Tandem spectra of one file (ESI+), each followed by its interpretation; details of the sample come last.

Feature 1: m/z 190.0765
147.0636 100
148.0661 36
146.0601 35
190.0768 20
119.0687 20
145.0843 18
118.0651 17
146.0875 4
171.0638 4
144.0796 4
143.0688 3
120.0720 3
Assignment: Reads as siloxane background ion. (p = 0.95). Retention time: 1.0 min.

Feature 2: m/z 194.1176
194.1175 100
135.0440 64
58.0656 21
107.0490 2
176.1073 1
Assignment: Tentatively (4-carboxyphenyl)methyl-trimethylazanium, C[N+](C)(C)Cc1ccc(C(=O)O)cc1 (C11H16NO2, [M]+). (p = 0.58). Retention time: 1.1 min.
Assigned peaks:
- 58.0656 C3H8N+
- 135.0440 C8H7O2+ (loss of C3H9N)
- 194.1175 precursor
Ranked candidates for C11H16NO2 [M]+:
- 0.58 (4-carboxyphenyl)methyl-trimethylazanium, C[N+](C)(C)Cc1ccc(C(=O)O)cc1
- 0.06 (3-carboxyphenyl)methyl-trimethylazanium, C[N+](C)(C)Cc1cccc(C(=O)O)c1
- 0.36 other

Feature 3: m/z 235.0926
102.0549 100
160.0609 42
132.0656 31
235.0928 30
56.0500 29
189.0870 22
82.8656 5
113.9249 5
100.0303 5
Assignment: Likely Ethylenediaminetriacetic acid, O=C(O)CNCCN(CC(=O)O)CC(=O)O (C8H14N2O6, [M+H]+). (p = 0.70). Retention time: 1.1 min.
Assigned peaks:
- 56.0500 C3H6N+
- 102.0549 C4H8NO2+ (piece *CCNCC(=O)O)
- 132.0656 C5H10NO3+
- 160.0609 C6H10NO4+ (piece *CCN(CC(=O)O)CC(=O)O)
- 189.0870 C7H13N2O4+ (loss of CH2O2)
- 235.0928 precursor
Ranked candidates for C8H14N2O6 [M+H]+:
- 0.70 Ethylenediaminetriacetic acid, O=C(O)CNCCN(CC(=O)O)CC(=O)O
- 0.30 other

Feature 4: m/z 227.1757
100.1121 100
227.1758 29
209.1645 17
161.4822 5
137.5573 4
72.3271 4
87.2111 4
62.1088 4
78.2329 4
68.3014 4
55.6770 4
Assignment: Tentatively 1,8-diazacyclotetradecane-2,7-dione, O=C1CCCCC(=O)NCCCCCCN1 (C12H22N2O2, [M+H]+). (p = 0.64). Retention time: 1.2 min.
Assigned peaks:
- 100.1121 C6H14N+
- 209.1645 C12H21N2O+ (loss of H2O)
- 227.1758 precursor
Ranked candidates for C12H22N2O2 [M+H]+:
- 0.64 1,8-diazacyclotetradecane-2,7-dione, O=C1CCCCC(=O)NCCCCCCN1
- 0.36 other

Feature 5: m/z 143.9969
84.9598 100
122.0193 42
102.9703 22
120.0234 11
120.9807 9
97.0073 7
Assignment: Reads as inorganic or metal-containing ion. A better scan would help confirm this. (p = 0.78). Retention time: 1.3 min.

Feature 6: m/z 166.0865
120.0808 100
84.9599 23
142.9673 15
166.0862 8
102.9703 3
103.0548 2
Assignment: Likely formula C9H11NO2 ([M+H]+, ion C9H12NO2+). A better scan would help confirm this. (p = 0.91). Retention time: 1.4 min.
Assigned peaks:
- 120.0808 C8H10N+ (loss of CH2O2)
- 166.0862 precursor
Ranked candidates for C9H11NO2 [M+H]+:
- 0.10 Atrolactamide, CC(O)(C(N)=O)c1ccccc1
- 0.03 Phenylalanine, NC(Cc1ccccc1)C(=O)O
- 0.87 other

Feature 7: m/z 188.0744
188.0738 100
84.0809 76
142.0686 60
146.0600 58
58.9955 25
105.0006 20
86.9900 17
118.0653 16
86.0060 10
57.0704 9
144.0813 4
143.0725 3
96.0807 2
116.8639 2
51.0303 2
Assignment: Likely formula C8H13NO2S ([M+H]+, ion C8H14NO2S+). Class: Carboxylic acids and derivatives. (p = 0.88). Retention time: 1.5 min.
Assigned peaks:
- 57.0704 C4H9+
- 58.9955 C2H3S+
- 84.0809 C5H10N+
- 86.0060 C3H4NS+
- 86.9900 C3H3OS+
- 105.0006 C3H5O2S+ (loss of C5H9N)
- 118.0653 C8H8N+ (loss of H6O2S)
- 142.0686 C7H12NS+ (loss of CH2O2)
- 188.0738 precursor
Ranked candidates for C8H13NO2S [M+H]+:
- 0.34 2-butan-2-yl-4,5-dihydro-1,3-thiazole-4-carboxylic acid, CCC(C)C1=NC(C(=O)O)CS1
- 0.11 CCCCC1=NC(C(=O)O)CS1 (in silico)
- 0.55 other

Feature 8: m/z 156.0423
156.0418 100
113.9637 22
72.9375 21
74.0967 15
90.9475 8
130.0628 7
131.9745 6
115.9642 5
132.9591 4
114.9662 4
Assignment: Ion formula probably C8H7NNaO+. This ion alone may not settle the call. Retention time: 1.5 min.

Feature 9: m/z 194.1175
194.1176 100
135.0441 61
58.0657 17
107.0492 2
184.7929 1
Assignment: Tentatively (4-carboxyphenyl)methyl-trimethylazanium, C[N+](C)(C)Cc1ccc(C(=O)O)cc1 (C11H16NO2, [M]+). (p = 0.58). Retention time: 1.6 min.
Assigned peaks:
- 58.0657 C3H8N+
- 135.0441 C8H7O2+ (loss of C3H9N)
- 194.1176 precursor
Ranked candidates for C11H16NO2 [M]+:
- 0.58 (4-carboxyphenyl)methyl-trimethylazanium, C[N+](C)(C)Cc1ccc(C(=O)O)cc1
- 0.06 (3-carboxyphenyl)methyl-trimethylazanium, C[N+](C)(C)Cc1cccc(C(=O)O)c1
- 0.36 other

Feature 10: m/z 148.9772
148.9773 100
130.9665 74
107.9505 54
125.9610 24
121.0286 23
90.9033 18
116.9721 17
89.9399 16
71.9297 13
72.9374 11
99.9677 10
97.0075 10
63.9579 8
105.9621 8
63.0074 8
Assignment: Reads as inorganic or metal-containing ion. (p = 0.80). Retention time: 1.6 min.

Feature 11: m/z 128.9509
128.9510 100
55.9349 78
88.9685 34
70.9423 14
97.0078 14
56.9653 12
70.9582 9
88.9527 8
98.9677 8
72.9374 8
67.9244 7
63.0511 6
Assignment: Reads as inorganic or metal-containing ion. (p = 0.80). Retention time: 1.7 min.

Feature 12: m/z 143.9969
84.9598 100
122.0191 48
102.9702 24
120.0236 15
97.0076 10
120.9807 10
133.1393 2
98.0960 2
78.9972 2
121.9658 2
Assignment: Reads as inorganic or metal-containing ion. A better scan would help confirm this. (p = 0.78). Retention time: 1.8 min.

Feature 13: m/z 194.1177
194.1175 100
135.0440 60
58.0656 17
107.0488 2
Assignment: Tentatively (4-carboxyphenyl)methyl-trimethylazanium, C[N+](C)(C)Cc1ccc(C(=O)O)cc1 (C11H16NO2, [M]+). (p = 0.58). Retention time: 2.1 min.
Assigned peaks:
- 58.0656 C3H8N+
- 135.0440 C8H7O2+ (loss of C3H9N)
- 194.1175 precursor
Ranked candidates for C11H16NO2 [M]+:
- 0.58 (4-carboxyphenyl)methyl-trimethylazanium, C[N+](C)(C)Cc1ccc(C(=O)O)cc1
- 0.06 (3-carboxyphenyl)methyl-trimethylazanium, C[N+](C)(C)Cc1cccc(C(=O)O)c1
- 0.36 other

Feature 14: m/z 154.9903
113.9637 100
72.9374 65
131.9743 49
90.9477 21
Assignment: Reads as inorganic or metal-containing ion. (p = 0.80). Retention time: 2.3 min.

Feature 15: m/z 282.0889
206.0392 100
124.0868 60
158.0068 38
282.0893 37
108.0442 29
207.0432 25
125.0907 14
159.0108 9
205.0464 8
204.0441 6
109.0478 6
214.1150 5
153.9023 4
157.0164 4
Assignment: By mass alone: 124.0868 C6H10N3+, 108.0442 C6H6NO+. Retention time: 2.4 min.

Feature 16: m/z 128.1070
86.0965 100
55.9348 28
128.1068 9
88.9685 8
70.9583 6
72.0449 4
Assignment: Likely formula C7H13NO ([M+H]+, ion C7H14NO+). (p = 0.73). Retention time: 2.4 min.
Assigned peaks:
- 86.0965 C5H12N+ (loss of C2H2O)
- 128.1068 precursor
Ranked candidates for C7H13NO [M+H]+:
- 0.42 1-acetylpiperidine, CC(=O)N1CCCCC1
- 0.17 N-[(E)-pent-1-enyl]acetamide, CCCC=CNC(C)=O
- 0.06 N-[(E)-pent-2-en-2-yl]acetamide, CCC=C(C)NC(C)=O
- 0.04 N-[(E)-pent-2-en-3-yl]acetamide, CC=C(CC)NC(C)=O
- 0.31 other

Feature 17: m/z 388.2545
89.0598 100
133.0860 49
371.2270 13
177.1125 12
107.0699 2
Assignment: Likely Octaethylene glycol, OCCOCCOCCOCCOCCOCCOCCOCCO (C16H34O9, [M+NH4]+). (p = 0.89). Retention time: 2.5 min.
Assigned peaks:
- 89.0598 C4H9O2+ (piece *CCOCCO)
- 133.0860 C6H13O3+ (piece *CCOCCOCCO)
- 177.1125 C8H17O4+ (piece *CCOCCOCCOCCO)
- 371.2270 C16H35O9+ (loss of NH3)
Ranked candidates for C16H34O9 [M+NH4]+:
- 0.89 Octaethylene glycol, OCCOCCOCCOCCOCCOCCOCCOCCO
- 0.11 other

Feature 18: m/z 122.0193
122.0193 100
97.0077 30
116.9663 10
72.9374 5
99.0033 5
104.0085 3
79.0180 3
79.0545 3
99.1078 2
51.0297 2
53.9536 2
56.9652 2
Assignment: Neutral losses: H2O to 104.0085. Retention time: 2.5 min.

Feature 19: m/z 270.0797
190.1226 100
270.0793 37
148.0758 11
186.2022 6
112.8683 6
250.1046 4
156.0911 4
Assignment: Ion formula probably C12H16NO4S+. (p = 0.50). Retention time: 2.5 min.
Assigned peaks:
- 148.0758 C9H10NO+
- 190.1226 C12H16NO+ (loss of SO3)
- 270.0793 precursor

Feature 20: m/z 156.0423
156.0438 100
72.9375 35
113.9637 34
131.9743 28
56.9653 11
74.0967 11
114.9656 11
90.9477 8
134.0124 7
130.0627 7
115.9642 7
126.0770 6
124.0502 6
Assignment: No confident match or formula. Retention time: 2.6 min.

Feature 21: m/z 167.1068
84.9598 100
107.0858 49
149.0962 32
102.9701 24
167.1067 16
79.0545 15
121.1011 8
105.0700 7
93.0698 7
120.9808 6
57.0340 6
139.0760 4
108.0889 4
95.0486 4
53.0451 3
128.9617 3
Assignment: The ion is C10H15O2+. Much of the strong signal is not assigned to this ion. Retention time: 2.6 min.

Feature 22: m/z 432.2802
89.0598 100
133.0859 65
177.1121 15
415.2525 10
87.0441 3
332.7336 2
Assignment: Likely Nonaethylene glycol, OCCOCCOCCOCCOCCOCCOCCOCCOCCO (C18H38O10, [M+NH4]+). Class: Organooxygen compounds. (p = 0.88). Retention time: 2.6 min.
Assigned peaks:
- 89.0598 C4H9O2+ (piece *CCOCCO)
- 133.0859 C6H13O3+ (piece *CCOCCOCCO)
- 177.1121 C8H17O4+ (piece *CCOCCOCCOCCO)
- 415.2525 C18H39O10+ (loss of NH3)
Ranked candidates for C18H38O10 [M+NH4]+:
- 0.88 Nonaethylene glycol, OCCOCCOCCOCCOCCOCCOCCOCCOCCO
- 0.12 other

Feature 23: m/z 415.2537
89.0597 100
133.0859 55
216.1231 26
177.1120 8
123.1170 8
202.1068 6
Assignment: Likely Nonaethylene glycol, OCCOCCOCCOCCOCCOCCOCCOCCOCCO (C18H38O10, [M+H]+). (p = 0.72). Retention time: 2.6 min.
Assigned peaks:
- 89.0597 C4H9O2+ (piece *CCOCCO)
- 123.1170 C9H15+
- 133.0859 C6H13O3+ (piece *CCOCCOCCO)
- 177.1120 C8H17O4+ (piece *CCOCCOCCOCCO)
Ranked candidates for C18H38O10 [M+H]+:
- 0.72 Nonaethylene glycol, OCCOCCOCCOCCOCCOCCOCCOCCOCCO
- 0.28 other

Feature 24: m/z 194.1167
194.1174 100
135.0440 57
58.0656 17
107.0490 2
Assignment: Tentatively (4-carboxyphenyl)methyl-trimethylazanium, C[N+](C)(C)Cc1ccc(C(=O)O)cc1 (C11H16NO2, [M]+). (p = 0.58). Retention time: 2.6 min.
Assigned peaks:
- 58.0656 C3H8N+
- 135.0440 C8H7O2+ (loss of C3H9N)
- 194.1174 precursor
Ranked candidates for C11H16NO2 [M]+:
- 0.58 (4-carboxyphenyl)methyl-trimethylazanium, C[N+](C)(C)Cc1ccc(C(=O)O)cc1
- 0.06 (3-carboxyphenyl)methyl-trimethylazanium, C[N+](C)(C)Cc1cccc(C(=O)O)c1
- 0.36 other

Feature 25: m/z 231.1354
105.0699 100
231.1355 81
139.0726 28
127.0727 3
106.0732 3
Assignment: Tentatively 2-N-[(2-methylphenyl)methyl]-1,3,5-triazine-2,4,6-triamine, Cc1ccccc1CNc1nc(N)nc(N)n1 (C11H14N6, [M+H]+). Class: Benzene and substituted derivatives. (p = 0.51). Retention time: 2.7 min.
Ranked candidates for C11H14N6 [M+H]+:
- 0.51 2-N-[(2-methylphenyl)methyl]-1,3,5-triazine-2,4,6-triamine, Cc1ccccc1CNc1nc(N)nc(N)n1
- 0.04 2-N-[(4-methylphenyl)methyl]-1,3,5-triazine-2,4,6-triamine, Cc1ccc(CNc2nc(N)nc(N)n2)cc1
- 0.45 other

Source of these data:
Organism: Mus musculus
Acquired on: Q Exactive
Sample: time: day 64; social defeat: yes; latitude and longitude as deposited: 40.10 N, 107.25 W; setting: chronic disruption of rhythms; strain: C57BL/6N; method: C18 reverse phase, positive mode, Q Exactive; treatment: heat-killed Mycobacterium vaccae immunization; material: blood plasma
Project: ONR Primary - plasma
